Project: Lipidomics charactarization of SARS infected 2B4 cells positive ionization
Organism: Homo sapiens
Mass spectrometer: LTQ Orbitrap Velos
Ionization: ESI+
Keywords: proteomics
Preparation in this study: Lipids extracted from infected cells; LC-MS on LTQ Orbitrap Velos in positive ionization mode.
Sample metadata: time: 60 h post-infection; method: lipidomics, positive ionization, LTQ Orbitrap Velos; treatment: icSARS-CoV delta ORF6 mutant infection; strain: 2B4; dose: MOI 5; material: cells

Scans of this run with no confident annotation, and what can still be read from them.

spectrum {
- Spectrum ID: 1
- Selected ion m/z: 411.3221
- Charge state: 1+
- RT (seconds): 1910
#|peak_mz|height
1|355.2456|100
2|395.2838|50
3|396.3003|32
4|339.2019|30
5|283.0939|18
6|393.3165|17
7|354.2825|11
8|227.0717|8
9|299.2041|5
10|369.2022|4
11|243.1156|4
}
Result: Tentative composition C28H43O2+. A better scan would help confirm this. Much of the strong signal is not assigned to this ion.

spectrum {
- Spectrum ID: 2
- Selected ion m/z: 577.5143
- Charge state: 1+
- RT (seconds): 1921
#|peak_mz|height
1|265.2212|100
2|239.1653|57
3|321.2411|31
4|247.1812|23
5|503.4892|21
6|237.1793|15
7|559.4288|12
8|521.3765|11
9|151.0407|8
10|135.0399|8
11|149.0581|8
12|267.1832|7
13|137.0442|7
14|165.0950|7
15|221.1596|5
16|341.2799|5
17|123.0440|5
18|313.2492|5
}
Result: Ion formula C37H69O4+; adduct and structure open. A better scan would help confirm this.

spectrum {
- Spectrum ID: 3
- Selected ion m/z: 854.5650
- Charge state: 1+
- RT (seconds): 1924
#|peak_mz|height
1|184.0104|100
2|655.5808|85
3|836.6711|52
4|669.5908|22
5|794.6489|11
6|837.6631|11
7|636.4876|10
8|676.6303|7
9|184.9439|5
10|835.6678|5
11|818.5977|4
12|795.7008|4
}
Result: Tentative composition C50H81NO8P+. A better scan would help confirm this.

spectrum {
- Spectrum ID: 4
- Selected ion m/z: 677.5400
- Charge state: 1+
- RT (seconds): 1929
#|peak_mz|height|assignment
1|184.0276|100|
2|185.0128|31|
3|659.5616|19|
4|186.0283|13|C9H7NaO3+•
5|621.4178|6|
6|660.5382|5|
}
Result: Tentative composition C43H74NaO4+. Another ion of the same compound would help confirm this.

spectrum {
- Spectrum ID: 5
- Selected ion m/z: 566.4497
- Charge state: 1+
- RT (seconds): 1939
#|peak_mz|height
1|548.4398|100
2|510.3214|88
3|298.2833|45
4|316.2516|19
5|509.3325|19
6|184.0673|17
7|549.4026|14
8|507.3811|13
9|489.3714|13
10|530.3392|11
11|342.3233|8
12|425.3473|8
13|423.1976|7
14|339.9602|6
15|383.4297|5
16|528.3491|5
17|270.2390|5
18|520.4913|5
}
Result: Ion formula C30H65NO6P+; adduct and structure open. A better scan would help confirm this.

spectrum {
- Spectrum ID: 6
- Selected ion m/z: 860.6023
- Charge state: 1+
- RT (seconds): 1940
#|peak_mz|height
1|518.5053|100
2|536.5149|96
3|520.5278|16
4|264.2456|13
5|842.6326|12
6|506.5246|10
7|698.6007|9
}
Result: Ion formula C46H86NO13+; adduct and structure open. A better scan would help confirm this.

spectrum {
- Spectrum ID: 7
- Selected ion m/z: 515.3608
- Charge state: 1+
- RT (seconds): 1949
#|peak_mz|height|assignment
1|403.2362|100|C24H36O3P+
2|459.2986|36|C28H44O3P+ (C4H8 lost)
3|347.1740|11|C20H28O3P+
4|515.3608|4|precursor
}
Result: Tentatively Irgafos 38, CCOP(Oc1c(C)cc(C(C)(C)C)cc1C(C)(C)C)Oc1c(C)cc(C(C)(C)C)cc1C(C)(C)C or a related isomer (C32H51O3P, [M+H]+).
Ranked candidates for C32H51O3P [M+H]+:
- Irgafos 38, CCOP(Oc1c(C)cc(C(C)(C)C)cc1C(C)(C)C)Oc1c(C)cc(C(C)(C)C)cc1C(C)(C)C: 0.21
- CCCCOP(Oc1ccc(C(C)(C)C)cc1C(C)(C)C)Oc1ccc(C(C)(C)C)cc1C(C)(C)C (in silico): 0.07
- tert-butyl bis(2,4-ditert-butylphenyl) phosphite, CC(C)(C)OP(Oc1ccc(C(C)(C)C)cc1C(C)(C)C)Oc1ccc(C(C)(C)C)cc1C(C)(C)C: 0.07
- none of these: 0.65

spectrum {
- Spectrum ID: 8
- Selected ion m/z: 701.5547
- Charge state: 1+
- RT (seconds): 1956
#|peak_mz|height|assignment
1|184.0354|100|C4H11NO5P+
2|642.4542|18|
3|683.5698|14|
}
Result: Likely formula C39H77N2O6P ([M+H]+, ion C39H78N2O6P+). A better scan would help confirm this.

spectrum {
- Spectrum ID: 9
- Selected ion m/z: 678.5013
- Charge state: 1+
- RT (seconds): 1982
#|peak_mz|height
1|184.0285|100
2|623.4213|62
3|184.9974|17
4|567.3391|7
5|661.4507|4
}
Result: Ion formula C36H73NO8P+; adduct and structure open. A better scan would help confirm this.

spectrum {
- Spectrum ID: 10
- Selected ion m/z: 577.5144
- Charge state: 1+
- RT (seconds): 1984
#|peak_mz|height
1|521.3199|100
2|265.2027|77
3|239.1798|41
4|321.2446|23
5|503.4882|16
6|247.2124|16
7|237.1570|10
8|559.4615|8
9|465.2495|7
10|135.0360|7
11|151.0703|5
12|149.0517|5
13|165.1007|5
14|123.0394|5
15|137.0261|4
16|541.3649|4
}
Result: Ion formula C37H69O4+; adduct and structure open. A better scan would help confirm this.

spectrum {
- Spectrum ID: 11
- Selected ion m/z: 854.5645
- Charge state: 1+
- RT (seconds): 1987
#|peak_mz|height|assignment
1|184.0234|100|C7H6NO5+
2|655.6000|23|
3|836.6495|12|
4|669.6059|7|
5|837.6375|4|
}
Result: Tentatively the lipid PC 42:10 (C50H80NO8P, [M+H]+). A better scan would help confirm this.

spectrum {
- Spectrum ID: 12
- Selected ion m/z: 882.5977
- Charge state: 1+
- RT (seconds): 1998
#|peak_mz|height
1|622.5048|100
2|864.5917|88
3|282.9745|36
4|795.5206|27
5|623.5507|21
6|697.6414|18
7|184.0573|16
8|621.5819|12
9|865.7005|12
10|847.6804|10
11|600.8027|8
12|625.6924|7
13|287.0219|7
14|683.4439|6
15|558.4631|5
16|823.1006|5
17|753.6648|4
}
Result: Tentative composition C52H85NO8P+. A better scan would help confirm this.

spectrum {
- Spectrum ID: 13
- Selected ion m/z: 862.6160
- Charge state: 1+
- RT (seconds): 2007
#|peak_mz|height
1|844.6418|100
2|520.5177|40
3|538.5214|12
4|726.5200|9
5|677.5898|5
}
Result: Tentative composition C46H88NO13+. A better scan would help confirm this. Much of the strong signal is not assigned to this ion.

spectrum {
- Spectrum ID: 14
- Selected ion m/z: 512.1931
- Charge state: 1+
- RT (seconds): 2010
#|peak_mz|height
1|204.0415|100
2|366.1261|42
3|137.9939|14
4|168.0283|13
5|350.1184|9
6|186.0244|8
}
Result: Ion formula C20H34NO14+; adduct and structure open. A better scan would help confirm this.

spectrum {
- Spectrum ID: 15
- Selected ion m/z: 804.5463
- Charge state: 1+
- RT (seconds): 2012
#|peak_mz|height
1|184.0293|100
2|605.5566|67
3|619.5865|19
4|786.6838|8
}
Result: Tentative composition C46H79NO8P+. A better scan would help confirm this.

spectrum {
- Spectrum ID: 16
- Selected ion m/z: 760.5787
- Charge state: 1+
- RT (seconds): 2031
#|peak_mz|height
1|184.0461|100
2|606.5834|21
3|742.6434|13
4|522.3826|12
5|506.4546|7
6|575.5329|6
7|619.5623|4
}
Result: Tentative composition C42H83NO8P+. A better scan would help confirm this.

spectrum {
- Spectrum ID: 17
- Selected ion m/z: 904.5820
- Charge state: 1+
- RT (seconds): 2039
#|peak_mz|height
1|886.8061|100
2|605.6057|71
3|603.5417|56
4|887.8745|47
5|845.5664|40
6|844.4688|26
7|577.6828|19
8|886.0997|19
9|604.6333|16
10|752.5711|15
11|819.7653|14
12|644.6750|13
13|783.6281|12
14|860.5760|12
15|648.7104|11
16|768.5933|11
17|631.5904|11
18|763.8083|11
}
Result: Tentative composition C47H87NO13P+.

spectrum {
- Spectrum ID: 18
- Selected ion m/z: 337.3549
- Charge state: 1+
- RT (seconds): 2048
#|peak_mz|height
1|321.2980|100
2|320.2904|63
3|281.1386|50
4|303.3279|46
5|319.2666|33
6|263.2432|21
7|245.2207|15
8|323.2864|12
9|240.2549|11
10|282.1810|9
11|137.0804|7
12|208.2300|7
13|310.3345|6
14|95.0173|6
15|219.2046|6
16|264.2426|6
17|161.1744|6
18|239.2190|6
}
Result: Tentative composition C22H45N2+. Much of the strong signal is not assigned to this ion.

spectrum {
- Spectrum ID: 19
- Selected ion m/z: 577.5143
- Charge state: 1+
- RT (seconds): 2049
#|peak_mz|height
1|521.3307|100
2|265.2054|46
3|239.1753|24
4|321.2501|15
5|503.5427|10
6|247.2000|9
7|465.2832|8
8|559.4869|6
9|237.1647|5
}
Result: Tentative composition C37H69O4+. A better scan would help confirm this.

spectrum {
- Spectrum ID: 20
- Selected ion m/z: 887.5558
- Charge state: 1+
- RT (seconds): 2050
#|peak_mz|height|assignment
1|627.5597|100|
2|282.9590|32|
3|605.5847|14|C40H77O3+
4|341.3499|5|
5|869.6212|5|
}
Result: Likely formula C45H85O13P ([M+Na]+, ion C45H85NaO13P+). A better scan would help confirm this.

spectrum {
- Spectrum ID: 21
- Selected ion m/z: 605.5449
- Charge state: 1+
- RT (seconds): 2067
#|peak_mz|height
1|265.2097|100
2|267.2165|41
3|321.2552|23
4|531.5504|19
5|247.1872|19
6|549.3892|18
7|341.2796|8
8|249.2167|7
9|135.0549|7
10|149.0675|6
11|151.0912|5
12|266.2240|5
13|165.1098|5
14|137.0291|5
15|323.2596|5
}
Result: Ion formula C39H73O4+; adduct and structure open. A better scan would help confirm this.

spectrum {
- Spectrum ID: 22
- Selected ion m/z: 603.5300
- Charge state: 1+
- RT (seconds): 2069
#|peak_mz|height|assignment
1|95.0849|100|C7H11+
2|109.1004|59|C8H13+
3|121.1002|49|C9H13+
4|135.1157|44|C10H15+
5|97.1005|41|C7H13+
6|93.0692|27|C7H9+
7|123.1159|25|C9H15+
8|107.0847|22|C8H11+
9|149.1313|20|C11H17+
10|111.1159|17|C8H15+
11|233.1491|9|
12|265.2506|9|C18H33O+
13|163.1468|8|C12H19+
14|137.1314|8|C10H17+
15|247.2406|7|C18H31+
16|133.1001|6|C10H13+
17|153.1260|5|C10H17O+
18|151.1469|5|C11H19+
}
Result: Likely formula C39H72O5 ([M+H-H2O]+, ion C39H71O4+). Class: Glycerolipids.

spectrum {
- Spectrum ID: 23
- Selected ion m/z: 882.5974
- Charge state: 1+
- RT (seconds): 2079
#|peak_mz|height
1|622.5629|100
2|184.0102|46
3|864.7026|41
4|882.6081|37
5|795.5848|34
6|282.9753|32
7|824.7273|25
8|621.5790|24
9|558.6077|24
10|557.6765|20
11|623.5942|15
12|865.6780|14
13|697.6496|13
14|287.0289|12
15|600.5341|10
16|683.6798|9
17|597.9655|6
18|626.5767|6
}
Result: Tentative composition C52H85NO8P+. A better scan would help confirm this.

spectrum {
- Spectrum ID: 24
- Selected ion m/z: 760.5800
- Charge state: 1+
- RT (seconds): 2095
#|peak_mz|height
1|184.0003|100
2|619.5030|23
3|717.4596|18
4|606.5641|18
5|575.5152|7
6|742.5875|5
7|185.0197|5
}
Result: Ion formula C42H83NO8P+; adduct and structure open. A better scan would help confirm this.

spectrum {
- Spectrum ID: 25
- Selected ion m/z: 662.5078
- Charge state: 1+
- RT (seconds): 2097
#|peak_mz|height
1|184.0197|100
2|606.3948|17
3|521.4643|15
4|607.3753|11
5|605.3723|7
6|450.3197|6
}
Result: Tentative composition C36H73NO7P+. A better scan would help confirm this. Much of the strong signal is not assigned to this ion.
